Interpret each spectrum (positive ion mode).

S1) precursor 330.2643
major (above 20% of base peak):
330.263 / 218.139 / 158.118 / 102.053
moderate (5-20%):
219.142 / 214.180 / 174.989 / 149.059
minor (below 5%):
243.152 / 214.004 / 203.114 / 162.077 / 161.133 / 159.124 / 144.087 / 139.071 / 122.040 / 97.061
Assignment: Ion C18H36NO4+, likely [M+H]+ of C18H35NO4; structure open. Estimated probability 0.76. Elutes at 225 s.
Fragment ions: 149.059: C9H9O2+ | 158.118: C8H16NO2+ | 161.133: C12H17+ | 162.077: C6H12NO4+ | 214.180: C12H24NO2+ | 218.139: C10H20NO4+ | 330.263: C18H36NO4+ precursor

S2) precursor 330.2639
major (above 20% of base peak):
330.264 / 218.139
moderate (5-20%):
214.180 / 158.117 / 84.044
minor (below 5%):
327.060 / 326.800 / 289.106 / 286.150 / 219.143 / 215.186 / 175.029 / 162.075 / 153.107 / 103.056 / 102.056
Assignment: Ion C18H36NO4+, likely [M+H]+ of C18H35NO4; structure open. Estimated probability 0.80. Elutes at 226 s.
Fragment ions: 84.044: C4H6NO+ | 102.056: C4H8NO2+ | 158.117: C8H16NO2+ | 162.075: C6H12NO4+ | 214.180: C12H24NO2+ | 218.139: C10H20NO4+ | 330.264: C18H36NO4+ precursor

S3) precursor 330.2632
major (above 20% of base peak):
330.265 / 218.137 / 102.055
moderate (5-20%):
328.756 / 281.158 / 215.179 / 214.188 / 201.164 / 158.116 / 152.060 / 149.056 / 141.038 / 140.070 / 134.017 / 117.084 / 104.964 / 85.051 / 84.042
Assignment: Ion formula probably C18H36NO4+. Elutes at 227 s.

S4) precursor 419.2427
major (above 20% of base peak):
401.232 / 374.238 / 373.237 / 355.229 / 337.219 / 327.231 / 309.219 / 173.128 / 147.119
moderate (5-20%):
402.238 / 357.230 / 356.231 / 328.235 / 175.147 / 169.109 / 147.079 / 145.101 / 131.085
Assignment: Ion C24H35O6+, likely [M+H]+ of C24H34O6; structure open. Estimated probability 0.82. Elutes at 228 s.
Chance of each structure for C24H34O6 [M+H]+: CC(C)C1=CC23CCC4C(C)(C(=O)O)CCCC4(C)C2CC1C(C(=O)O)C3C(=O)O 0.35 | CC(C)C1=CC23CCC4C(C)(C(=O)O)CCCC4(C)C2CC1C(OC=O)C3C(=O)O 0.07 | CC(C)C12C=C3C(CC4C(C)(C(=O)O)CCCC4(C)C3CC1)C(C(=O)O)C2C(=O)O 0.04 | CC(C)C1=CC23CCC4C(C)(C(=O)O)CCCC4(C)C2CC1C(OC=O)C3OC=O 0.04 | something else 0.50
Fragment ions: 131.085: C10H11+ | 145.101: C11H13+ | 175.147: C13H19+ | 309.219: C22H29O+ | 327.231: C22H31O2+ (C2H4O4 lost) | 373.237: C23H33O4+ (CH2O2 lost) | 401.232: C24H33O5+ (H2O lost) | 402.238: C24H34O5+•

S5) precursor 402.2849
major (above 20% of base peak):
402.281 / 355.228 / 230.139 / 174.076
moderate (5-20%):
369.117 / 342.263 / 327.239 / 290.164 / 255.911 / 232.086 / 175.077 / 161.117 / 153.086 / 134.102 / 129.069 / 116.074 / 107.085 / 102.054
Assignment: Mass differences fit C2H4O2 to 342.263. Fragments with one fitting formula: 107.085 C8H11+, 102.054 C4H8NO2+. Formula candidates: C21H40NO6+ 0.35. Elutes at 228 s.

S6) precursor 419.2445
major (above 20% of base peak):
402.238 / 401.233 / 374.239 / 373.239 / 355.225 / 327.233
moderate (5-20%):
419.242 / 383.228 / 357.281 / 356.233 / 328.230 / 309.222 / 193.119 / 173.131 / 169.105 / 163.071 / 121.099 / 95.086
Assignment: Ion C24H35O6+, likely [M+H]+ of C24H34O6; structure open. Estimated probability 0.82. Elutes at 229 s.
Chance of each structure for C24H34O6 [M+H]+: CC(C)C1=CC23CCC4C(C)(C(=O)O)CCCC4(C)C2CC1C(C(=O)O)C3C(=O)O 0.49 | CC(C)C1=CC23CCC4C(C)(C(=O)O)CCCC4(C)C2CC1C(OC=O)C3C(=O)O 0.17 | O=C(O)C1(CCCCCc2ccc(CCCCCC3(C(=O)O)CC3)c(O)c2O)CC1 0.05 | something else 0.29
Fragment ions: 95.086: C7H11+ | 173.131: C13H17+ | 309.222: C22H29O+ | 327.233: C22H31O2+ (C2H4O4 lost) | 355.225: C23H31O3+ (CH2O2 + H2O lost) | 356.233: C23H32O3+• | 373.239: C23H33O4+ (CH2O2 lost) | 401.233: C24H33O5+ (H2O lost) | 419.242: C24H35O6+ precursor

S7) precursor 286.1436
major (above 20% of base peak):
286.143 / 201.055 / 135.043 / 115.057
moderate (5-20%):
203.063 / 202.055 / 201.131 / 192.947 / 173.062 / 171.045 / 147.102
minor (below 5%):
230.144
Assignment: The ion is C17H20NO3+. A better scan would help confirm this. Estimated probability 0.98. Elutes at 229 s.
Fragment ions: 135.043: C8H7O2+ | 147.102: C7H15O3+ | 201.055: C12H9O3+ (C5H11N lost) | 286.143: C17H20NO3+ precursor

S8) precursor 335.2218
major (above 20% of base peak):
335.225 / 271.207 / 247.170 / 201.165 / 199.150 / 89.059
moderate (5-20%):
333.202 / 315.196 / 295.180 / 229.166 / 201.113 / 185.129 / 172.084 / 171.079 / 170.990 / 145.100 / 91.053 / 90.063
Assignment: The ion is C20H31O4+. A better scan would help confirm this. Elutes at 229 s.

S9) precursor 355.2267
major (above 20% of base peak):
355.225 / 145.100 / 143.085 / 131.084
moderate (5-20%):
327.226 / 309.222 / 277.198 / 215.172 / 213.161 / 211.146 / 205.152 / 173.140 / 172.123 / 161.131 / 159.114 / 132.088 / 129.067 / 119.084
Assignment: The ion is C23H31O3+. A better scan would help confirm this. Elutes at 231 s.

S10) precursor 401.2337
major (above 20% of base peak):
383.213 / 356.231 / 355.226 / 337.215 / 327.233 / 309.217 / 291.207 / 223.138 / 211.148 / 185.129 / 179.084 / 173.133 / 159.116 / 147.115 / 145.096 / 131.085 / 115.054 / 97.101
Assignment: Ion C24H33O5+, likely [M+H]+ of C24H32O5; structure open. Elutes at 231 s.

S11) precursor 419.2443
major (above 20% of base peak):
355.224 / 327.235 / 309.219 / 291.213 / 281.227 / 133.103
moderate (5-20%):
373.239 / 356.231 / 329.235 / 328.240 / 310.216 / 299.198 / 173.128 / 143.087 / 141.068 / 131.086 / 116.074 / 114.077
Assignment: The ion is C24H35O6+. A better scan would help confirm this. Elutes at 231 s.

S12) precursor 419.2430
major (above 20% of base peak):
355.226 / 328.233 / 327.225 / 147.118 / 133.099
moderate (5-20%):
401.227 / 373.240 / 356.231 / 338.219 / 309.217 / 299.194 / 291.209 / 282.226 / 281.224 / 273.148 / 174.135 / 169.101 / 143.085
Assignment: The ion is C24H35O6+. Elutes at 232 s.

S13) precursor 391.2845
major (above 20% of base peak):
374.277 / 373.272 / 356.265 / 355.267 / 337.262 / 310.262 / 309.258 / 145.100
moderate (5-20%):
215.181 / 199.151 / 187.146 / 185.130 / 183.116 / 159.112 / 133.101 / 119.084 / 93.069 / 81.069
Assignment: The ion is C24H39O4+. A better scan would help confirm this. Elutes at 232 s.

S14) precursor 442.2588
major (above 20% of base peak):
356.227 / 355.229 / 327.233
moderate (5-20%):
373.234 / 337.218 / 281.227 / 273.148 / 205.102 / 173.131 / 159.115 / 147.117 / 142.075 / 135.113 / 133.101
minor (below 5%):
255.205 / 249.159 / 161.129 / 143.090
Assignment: Ion formula probably C26H36NO5+. Elutes at 232 s.

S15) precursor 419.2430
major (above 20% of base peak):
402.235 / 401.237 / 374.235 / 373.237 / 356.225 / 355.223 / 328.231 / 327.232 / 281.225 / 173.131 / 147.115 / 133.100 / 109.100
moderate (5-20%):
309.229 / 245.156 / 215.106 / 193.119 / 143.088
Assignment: Ion C24H35O6+, likely [M+H]+ of C24H34O6; structure open. Elutes at 233 s.
